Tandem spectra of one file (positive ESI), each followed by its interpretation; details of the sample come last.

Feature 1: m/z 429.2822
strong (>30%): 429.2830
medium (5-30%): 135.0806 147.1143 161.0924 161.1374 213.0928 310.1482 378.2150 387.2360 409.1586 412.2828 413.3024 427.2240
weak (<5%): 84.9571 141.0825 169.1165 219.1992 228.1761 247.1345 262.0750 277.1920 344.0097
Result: Small ions: 135.0806 C9H11O+. RT = 5.1 min

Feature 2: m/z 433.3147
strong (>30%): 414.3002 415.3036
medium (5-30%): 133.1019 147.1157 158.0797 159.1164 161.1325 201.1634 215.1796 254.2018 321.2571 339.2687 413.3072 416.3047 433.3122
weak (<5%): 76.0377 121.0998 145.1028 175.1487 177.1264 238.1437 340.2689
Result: The ion is C23H45O7+. May be an in-source fragment. RT = 4.9 min

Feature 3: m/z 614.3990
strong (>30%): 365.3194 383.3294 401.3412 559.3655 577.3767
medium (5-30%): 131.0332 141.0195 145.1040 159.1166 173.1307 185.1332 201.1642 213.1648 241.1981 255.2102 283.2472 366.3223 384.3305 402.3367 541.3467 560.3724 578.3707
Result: Small ions: 159.1166 C12H15+. RT = 5.1 min

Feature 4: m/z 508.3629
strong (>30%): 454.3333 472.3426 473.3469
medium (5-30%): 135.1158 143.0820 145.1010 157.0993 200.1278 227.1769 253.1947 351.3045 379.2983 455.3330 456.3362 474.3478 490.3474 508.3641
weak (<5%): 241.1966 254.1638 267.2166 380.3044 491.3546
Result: C29H50NO6+; most likely C29H49NO6 as [M+H]+. No structure assigned. A better scan would help confirm this. RT = 5.1 min.
Annotated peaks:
- 135.1158 C10H15+
- 145.1010 C11H13+
- 200.1278 C10H18NO3+
- 227.1769 C17H23+
- 253.1947 C19H25+
- 351.3045 C26H39+
- 379.2983 C27H39O+
- 455.3330 C26H47O6+ loss of C3H3N
- 472.3426 C29H46NO4+ loss of 2 H2O
- 490.3474 C29H48NO5+ loss of H2O
- 508.3641 precursor

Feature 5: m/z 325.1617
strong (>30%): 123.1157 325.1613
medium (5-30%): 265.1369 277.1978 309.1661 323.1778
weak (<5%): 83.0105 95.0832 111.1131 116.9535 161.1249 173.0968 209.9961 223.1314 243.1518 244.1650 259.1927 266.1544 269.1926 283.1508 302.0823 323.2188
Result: Tentative composition C15H26NaO6+. RT = 5.1 min

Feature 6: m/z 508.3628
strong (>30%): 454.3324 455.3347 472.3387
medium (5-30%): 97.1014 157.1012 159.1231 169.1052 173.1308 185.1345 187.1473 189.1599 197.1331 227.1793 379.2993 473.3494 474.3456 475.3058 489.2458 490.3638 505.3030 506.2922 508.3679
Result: C29H50NO6+; most likely C29H49NO6 as [M+H]+. No structure assigned. RT = 5.0 min.
Annotated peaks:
- 97.1014 C7H13+
- 157.1012 C12H13+
- 173.1308 C13H17+
- 187.1473 C14H19+
- 227.1793 C17H23+
- 379.2993 C27H39O+
- 472.3387 C29H46NO4+ loss of 2 H2O

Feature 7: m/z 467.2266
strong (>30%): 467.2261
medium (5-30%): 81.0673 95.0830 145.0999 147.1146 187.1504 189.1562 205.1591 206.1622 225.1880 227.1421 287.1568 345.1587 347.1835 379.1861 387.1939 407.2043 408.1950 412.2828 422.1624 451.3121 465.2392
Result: Tentative composition C22H36NaO9+. A better scan would help confirm this. RT = 5.1 min

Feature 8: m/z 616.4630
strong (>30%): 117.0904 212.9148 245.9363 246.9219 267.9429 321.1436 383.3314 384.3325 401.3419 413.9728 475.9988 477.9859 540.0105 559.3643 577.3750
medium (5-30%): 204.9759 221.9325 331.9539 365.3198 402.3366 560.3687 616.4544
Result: Tentative composition C30H66NO11+. A better scan would help confirm this. Some main peaks are unassigned, so the spectrum may be mixed. RT = 5.1 min

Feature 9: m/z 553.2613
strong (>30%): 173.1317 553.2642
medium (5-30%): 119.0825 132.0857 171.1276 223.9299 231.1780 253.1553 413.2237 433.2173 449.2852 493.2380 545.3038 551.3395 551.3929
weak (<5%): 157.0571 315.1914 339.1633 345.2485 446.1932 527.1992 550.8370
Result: Neutral losses: C2H4O2 to 493.2380. Small ions: 173.1317 C13H17+. RT = 5.2 min

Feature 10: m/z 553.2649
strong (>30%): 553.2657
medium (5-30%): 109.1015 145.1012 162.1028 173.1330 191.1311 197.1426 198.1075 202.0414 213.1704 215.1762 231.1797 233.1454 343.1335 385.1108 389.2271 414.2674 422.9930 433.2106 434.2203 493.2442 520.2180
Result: Neutral losses: C2H4O2 to 493.2442. Small ions: 145.1012 C11H13+, 109.1015 C8H13+. RT = 5.2 min

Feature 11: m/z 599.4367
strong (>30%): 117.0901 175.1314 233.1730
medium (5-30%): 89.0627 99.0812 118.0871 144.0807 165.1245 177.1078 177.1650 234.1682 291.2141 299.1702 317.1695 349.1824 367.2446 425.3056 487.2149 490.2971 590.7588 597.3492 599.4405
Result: [M+H]+ of C30H62O11; probably PPG (10), CC(O)COC(C)COC(C)COC(C)COC(C)COC(C)COC(C)COC(C)COC(C)COC(C)CO or a near isomer. Class: Organooxygen compounds. RT = 5.1 min.
Candidates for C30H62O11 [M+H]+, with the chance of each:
- PPG (10), CC(O)COC(C)COC(C)COC(C)COC(C)COC(C)COC(C)COC(C)COC(C)COC(C)CO 0.45
- CC(O)COC(C)COC(C)COC(C)COC(C)COCC(C)OCC(C)OCC(C)OCC(C)OCC(C)O 0.19
- other 0.36
Annotated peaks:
- 117.0901 C6H13O2+
- 175.1314 C9H19O3+
- 233.1730 C12H25O4+
- 291.2141 C15H31O5+
- 299.1702 C12H27O8+
- 599.4405 precursor

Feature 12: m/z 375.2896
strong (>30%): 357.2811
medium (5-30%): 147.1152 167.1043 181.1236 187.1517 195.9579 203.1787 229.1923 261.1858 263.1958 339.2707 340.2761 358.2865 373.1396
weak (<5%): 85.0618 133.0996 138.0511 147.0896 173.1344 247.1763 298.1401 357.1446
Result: The ion is C24H39O3+. RT = 5.2 min

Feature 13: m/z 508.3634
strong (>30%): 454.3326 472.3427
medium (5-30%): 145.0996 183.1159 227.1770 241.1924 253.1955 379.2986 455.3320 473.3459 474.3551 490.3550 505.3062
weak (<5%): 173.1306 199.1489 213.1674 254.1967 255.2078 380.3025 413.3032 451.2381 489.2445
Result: C29H50NO6+; most likely C29H49NO6 as [M+H]+. No structure assigned. RT = 5.1 min

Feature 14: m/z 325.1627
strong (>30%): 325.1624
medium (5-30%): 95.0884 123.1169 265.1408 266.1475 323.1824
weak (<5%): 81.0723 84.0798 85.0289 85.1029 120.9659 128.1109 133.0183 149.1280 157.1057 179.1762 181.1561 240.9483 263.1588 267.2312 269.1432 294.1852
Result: Neutral losses: C2H4O2 to 265.1408. Small ions: 123.1169 C9H15+, 85.0289 C4H5O2+, 84.0798 C5H10N+. Often a marker: 84.0798 (lysine or pipecolate immonium); isomers are possible. RT = 5.2 min

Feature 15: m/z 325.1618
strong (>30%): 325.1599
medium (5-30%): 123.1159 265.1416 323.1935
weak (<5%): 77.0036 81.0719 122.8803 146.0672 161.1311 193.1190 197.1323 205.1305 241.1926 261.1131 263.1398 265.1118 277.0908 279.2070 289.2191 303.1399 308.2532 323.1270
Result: Tentative composition C15H26NaO6+. RT = 5.2 min

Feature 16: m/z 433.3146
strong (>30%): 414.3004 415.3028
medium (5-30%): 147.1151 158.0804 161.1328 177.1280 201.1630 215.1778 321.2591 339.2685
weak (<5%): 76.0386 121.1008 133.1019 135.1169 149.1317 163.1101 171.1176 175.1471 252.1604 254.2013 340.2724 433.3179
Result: The ion is C23H45O7+. May be an in-source fragment. RT = 4.9 min

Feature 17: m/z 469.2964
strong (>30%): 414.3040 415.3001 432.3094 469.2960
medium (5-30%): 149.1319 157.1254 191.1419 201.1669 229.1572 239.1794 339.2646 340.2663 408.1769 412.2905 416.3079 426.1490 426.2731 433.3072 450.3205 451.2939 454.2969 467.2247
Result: Small ions: 149.1319 C11H17+. RT = 5.0 min

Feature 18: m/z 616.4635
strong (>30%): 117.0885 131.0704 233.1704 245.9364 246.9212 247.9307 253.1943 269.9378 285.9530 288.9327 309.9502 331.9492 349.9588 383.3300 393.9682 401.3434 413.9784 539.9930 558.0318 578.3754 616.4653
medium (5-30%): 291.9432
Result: Small ions: 131.0704 C6H11O3+. RT = 5.1 min

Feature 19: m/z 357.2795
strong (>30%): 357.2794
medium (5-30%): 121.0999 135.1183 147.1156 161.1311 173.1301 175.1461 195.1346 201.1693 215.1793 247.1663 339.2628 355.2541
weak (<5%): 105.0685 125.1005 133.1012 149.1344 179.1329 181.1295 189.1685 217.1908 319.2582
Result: Tentative composition C24H37O2+. RT = 5.0 min

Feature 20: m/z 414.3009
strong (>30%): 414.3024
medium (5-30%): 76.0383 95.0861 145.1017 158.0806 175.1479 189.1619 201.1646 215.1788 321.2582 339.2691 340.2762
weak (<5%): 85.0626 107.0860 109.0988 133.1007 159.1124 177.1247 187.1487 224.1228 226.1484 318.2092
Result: Neutral losses: C2H5NO2 to 339.2691. Small ions: 133.1007 C10H13+, 107.0860 C8H11+, 76.0383 C2H6NO2+. RT = 4.9 min

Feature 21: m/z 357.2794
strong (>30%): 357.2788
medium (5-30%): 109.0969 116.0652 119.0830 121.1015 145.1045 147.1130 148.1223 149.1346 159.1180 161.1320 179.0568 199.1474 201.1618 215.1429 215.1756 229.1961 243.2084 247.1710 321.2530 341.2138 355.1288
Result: The ion is C24H37O2+. RT = 5.2 min

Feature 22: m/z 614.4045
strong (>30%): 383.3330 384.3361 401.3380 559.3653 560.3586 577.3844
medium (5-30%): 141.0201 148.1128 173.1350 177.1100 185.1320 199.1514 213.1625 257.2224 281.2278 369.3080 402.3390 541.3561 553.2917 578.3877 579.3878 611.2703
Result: No confident match or formula. RT = 5.0 min

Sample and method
Organism: Homo sapiens
Mass spectrometer: maXis
Study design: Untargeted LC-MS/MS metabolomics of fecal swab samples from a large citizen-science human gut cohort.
Material: feces
Clinical group: unhealthy (not otherwise specified)
Extract: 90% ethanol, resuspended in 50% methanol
Project: AmericanGut3K dataset
